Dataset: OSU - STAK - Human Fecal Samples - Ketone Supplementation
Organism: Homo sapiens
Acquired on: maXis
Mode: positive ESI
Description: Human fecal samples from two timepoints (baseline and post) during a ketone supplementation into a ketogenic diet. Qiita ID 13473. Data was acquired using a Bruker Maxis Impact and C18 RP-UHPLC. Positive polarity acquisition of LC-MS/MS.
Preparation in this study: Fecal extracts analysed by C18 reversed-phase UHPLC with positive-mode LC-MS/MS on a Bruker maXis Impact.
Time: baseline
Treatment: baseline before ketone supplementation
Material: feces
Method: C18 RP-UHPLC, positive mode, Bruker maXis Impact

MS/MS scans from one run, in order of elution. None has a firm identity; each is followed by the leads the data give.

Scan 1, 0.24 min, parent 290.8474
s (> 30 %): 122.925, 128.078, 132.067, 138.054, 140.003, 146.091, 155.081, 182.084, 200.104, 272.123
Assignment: No formula scored well. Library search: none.

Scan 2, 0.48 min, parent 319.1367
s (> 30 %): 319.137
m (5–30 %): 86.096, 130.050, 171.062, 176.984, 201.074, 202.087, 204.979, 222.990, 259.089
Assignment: By mass alone: 130.050 C5H8NO3+, 86.096 C5H12N+. No formula scored well. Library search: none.

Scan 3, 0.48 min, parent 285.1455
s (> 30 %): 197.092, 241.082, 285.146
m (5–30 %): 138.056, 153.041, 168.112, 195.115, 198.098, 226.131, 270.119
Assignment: Likely Palythene, CC=CNC1=C(OC)C(=NCC(=O)O)CC(O)(CO)C1 (C13H20N2O5, [M+H]+). Class: Carboxylic acids and derivatives.
Possible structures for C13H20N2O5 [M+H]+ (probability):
  Palythene, CC=CNC1=C(OC)C(=NCC(=O)O)CC(O)(CO)C1 85%
  something else 15%
Peaks:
  138.056 C7H8NO2+ (loss of C6H13NO3)
  153.041 C7H7NO3+•
  197.092 C9H13N2O3+ (loss of C4H8O2)
  226.131 C11H18N2O3+•
  241.082 C10H13N2O5+ (loss of C3H8)
  270.119 C12H18N2O5+•
  285.146 C13H21N2O5+ precursor

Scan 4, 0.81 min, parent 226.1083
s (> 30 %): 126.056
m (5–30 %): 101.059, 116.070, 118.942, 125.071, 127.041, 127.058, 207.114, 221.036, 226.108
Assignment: Tentative composition C11H16NO4+.
Possible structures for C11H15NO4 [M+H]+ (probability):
  Cc1c(O)c(=O)ccn1C1CCC(CO)O1 6%
  ethyl 3-(3-hydroxy-2-methyl-4-oxo-1-pyridinyl)propanoate, CCOC(=O)CCn1ccc(=O)c(O)c1C 4%
  something else 90%
Peaks:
  101.059 C5H9O2+ (loss of C6H7NO2)
  116.070 C5H10NO2+ (loss of C6H6O2)
  126.056 C6H8NO2+ (loss of C5H8O2)
  127.041 C9H5N+•
  226.108 C11H16NO4+ precursor

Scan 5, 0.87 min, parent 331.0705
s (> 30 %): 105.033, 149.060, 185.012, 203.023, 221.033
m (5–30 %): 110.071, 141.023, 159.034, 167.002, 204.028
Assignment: Losses from the precursor: C6H10O4 to 185.012. Formula candidates: C11H15N4O6S+ (90% of fragment height). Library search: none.

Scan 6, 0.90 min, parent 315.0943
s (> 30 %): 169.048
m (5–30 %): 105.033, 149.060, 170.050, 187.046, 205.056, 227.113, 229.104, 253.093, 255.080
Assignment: Formula candidates: C11H15N4O7+ (79% of fragment height). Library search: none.

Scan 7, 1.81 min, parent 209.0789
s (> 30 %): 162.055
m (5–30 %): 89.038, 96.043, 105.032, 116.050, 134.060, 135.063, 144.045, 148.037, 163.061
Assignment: By mass alone: 116.050 C8H6N+, 89.038 C7H5+. No formula scored well. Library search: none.

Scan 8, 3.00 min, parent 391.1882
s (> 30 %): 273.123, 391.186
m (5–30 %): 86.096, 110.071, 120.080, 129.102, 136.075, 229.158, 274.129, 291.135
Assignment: By mass alone: 86.096 C5H12N+. No formula scored well. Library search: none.

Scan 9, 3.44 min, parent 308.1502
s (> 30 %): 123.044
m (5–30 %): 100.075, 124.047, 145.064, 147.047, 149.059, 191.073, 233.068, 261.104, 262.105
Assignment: Tentative composition C16H22NO5+. A better scan would help confirm this.
Peaks:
  100.075 C5H10NO+
  123.044 C7H7O2+ (loss of C9H15NO3)
  145.064 C10H9O+ (loss of C6H13NO4)
  149.059 C9H9O2+ (loss of C7H13NO3)

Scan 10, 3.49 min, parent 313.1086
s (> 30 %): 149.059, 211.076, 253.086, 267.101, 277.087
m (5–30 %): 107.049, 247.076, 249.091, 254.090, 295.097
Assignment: C18H17O5+; most likely C18H16O5 as [M+H]+. No structure assigned.
Peaks:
  107.049 C7H7O+
  149.059 C9H9O2+ (loss of C9H8O3)
  211.076 C14H11O2+ (loss of C4H6O3)
  247.076 C17H11O2+ (loss of CH6O3)
  249.091 C17H13O2+ (loss of CH2O2 + H2O)
  253.086 C16H13O3+ (loss of C2H4O2)
  267.101 C17H15O3+ (loss of CH2O2)
  277.087 C18H13O3+ (loss of 2 H2O)
  295.097 C18H15O4+ (loss of H2O)

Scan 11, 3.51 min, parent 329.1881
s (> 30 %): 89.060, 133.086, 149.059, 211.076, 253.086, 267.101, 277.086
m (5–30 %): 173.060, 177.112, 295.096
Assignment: By mass alone: 89.060 C4H9O2+. No formula scored well. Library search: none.

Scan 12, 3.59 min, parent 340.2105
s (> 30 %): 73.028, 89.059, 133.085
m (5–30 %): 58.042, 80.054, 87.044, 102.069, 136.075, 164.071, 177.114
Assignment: By mass alone: 89.059 C4H9O2+, 87.044 C4H7O2+, 73.028 C3H5O2+. Formula candidates: C18H30NO5+ (69% of fragment height). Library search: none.

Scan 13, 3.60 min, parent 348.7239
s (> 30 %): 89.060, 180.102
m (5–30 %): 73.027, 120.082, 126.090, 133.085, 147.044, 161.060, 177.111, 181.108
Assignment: By mass alone: 120.082 C8H10N+, 89.060 C4H9O2+. No formula scored well. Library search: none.

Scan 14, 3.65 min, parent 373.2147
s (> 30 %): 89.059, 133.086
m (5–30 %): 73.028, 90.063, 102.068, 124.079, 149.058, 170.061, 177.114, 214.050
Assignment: Likely magnesium adduct ion: MgC17H35NO4S+.

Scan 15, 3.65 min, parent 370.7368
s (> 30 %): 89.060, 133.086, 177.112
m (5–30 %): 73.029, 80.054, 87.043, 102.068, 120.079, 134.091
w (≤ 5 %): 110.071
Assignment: By mass alone: 89.060 C4H9O2+, 87.043 C4H7O2+, 73.029 C3H5O2+. No formula scored well. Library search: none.

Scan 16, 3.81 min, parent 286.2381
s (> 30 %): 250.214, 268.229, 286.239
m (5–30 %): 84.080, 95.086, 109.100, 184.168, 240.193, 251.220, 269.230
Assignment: Tentative composition C16H32NO3+. This spectrum alone may not be enough to confirm it.

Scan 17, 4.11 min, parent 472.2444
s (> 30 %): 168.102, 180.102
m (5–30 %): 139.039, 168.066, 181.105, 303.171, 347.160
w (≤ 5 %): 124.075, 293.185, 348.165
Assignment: Formula candidates: C25H34N3O6+ (91% of fragment height). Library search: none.

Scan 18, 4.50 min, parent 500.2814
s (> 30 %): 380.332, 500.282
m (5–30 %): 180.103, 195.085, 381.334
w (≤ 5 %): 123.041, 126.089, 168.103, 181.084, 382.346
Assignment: Tentative composition C27H43NNaO4S+.

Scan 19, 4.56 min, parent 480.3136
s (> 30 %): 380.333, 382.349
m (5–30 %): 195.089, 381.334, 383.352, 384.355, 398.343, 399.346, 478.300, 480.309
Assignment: Formula candidates: C27H46NO4S+ (78% of fragment height). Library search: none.

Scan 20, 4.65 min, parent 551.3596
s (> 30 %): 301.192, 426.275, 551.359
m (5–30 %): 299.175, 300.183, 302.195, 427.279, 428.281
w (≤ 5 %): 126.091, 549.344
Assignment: Tentative composition C32H47N4O4+.
Peaks:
  299.175 C18H23N2O2+
  300.183 C18H24N2O2+•
  301.192 C18H25N2O2+
  426.275 C25H36N3O3+ (loss of C7H11NO)
  551.359 C32H47N4O4+ precursor

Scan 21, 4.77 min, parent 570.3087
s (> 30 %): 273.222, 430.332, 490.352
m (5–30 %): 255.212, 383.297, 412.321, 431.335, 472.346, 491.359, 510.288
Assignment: Tentative composition C29H48NO8S+.
Peaks:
  255.212 C19H27+
  273.222 C19H29O+
  383.297 C23H43O2S+ (loss of C6H5NO6)
  490.352 C29H48NO5+ (loss of SO3)
  510.288 C27H44NO6S+ (loss of C2H4O2)

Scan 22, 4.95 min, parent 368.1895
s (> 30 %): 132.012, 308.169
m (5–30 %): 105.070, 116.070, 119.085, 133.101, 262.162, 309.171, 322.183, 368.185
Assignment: C19H30NO4S+; most likely C19H29NO4S as [M+H]+. No structure assigned.
Peaks:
  105.070 C8H9+
  116.070 C5H10NO2+
  119.085 C9H11+
  132.012 C4H6NO2S+
  133.101 C10H13+
  262.162 C16H24NS+ (loss of C3H6O4)
  308.169 C17H26NO2S+ (loss of C2H4O2)
  322.183 C18H28NO2S+ (loss of CH2O2)
  368.185 C19H30NO4S+ precursor

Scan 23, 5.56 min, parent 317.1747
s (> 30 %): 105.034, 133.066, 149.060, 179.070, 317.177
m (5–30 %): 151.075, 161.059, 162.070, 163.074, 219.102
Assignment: C19H25O4+; most likely C19H24O4 as [M+H]+. No structure assigned.
Peaks:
  105.034 C7H5O+
  149.060 C9H9O2+ (loss of C10H16O2)
  151.075 C9H11O2+ (loss of C10H14O2)
  161.059 C10H9O2+ (loss of C9H16O2)
  163.074 C10H11O2+ (loss of C9H14O2)
  179.070 C10H11O3+ (loss of C9H14O)
  219.102 C13H15O3+ (loss of C6H10O)
  317.177 C19H25O4+ precursor

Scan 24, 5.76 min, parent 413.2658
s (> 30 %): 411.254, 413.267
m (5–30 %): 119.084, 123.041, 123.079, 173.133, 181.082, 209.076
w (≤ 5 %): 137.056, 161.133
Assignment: The ion is C24H38NaO4+. A better scan would help confirm this.

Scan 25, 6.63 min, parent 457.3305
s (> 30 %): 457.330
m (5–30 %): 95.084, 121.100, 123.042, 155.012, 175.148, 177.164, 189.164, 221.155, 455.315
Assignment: Tentative composition C29H45O4+.

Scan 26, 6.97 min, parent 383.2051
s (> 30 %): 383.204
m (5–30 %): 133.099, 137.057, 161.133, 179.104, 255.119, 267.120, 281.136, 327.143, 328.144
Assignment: Tentatively Tributyl citrate, CCCCOC(=O)CC(O)(CC(=O)OCCCC)C(=O)OCCCC or a related isomer (C18H32O7, [M+Na]+).
Possible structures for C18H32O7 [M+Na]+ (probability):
  Tributyl citrate, CCCCOC(=O)CC(O)(CC(=O)OCCCC)C(=O)OCCCC 34%
  C#CCOCCOCCOCCOCCOCCC(=O)OC(C)(C)C 19%
  something else 47%
Peaks:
  137.057 C6H10NaO2+
  161.133 C12H17+
  179.104 C9H16NaO2+
  255.119 C11H20NaO5+ (loss of C7H12O2)
  267.120 C12H20NaO5+ (loss of C6H12O2)
  281.136 C13H22NaO5+ (loss of C5H10O2)
  327.143 C14H24NaO7+ (loss of C4H8)
  383.204 C18H32NaO7+ precursor

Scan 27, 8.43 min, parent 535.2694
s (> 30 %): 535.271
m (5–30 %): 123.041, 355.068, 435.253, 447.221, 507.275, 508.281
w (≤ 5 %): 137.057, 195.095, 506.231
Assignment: Losses from the precursor: CO to 507.275. No formula scored well. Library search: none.

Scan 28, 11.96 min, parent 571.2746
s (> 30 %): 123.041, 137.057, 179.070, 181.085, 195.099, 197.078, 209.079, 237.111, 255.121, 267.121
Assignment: No formula scored well. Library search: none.
